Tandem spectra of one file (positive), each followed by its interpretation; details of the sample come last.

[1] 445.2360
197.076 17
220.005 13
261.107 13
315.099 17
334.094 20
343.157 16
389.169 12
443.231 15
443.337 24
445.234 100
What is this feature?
Best ion formula, uncertain: C20H39NaO7P+. A better scan would help confirm this. Retention time: 9.8 min.

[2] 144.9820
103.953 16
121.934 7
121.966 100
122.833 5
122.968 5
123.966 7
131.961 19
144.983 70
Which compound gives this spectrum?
Best ion formula, uncertain: C5H2N2NaS+. A better scan would help confirm this. Some main peaks are unassigned, so the spectrum may be mixed. Retention time: 9.9 min.

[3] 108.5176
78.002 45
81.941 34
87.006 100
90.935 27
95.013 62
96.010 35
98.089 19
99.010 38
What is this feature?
Likely inorganic or metal-containing ion. A better scan would help confirm this. Confidence 0.78. Retention time: 10.0 min.

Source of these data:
Sample origin: Homo sapiens
Mass spectrometer: maXis
Study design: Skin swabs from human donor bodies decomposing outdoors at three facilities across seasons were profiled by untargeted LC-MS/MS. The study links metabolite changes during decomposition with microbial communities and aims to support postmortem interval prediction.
Treatment: decomposition of donor body outdoors
Extract: 80% methanol
Method: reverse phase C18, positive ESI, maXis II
Clinical group: deceased
Material: skin swab
Title: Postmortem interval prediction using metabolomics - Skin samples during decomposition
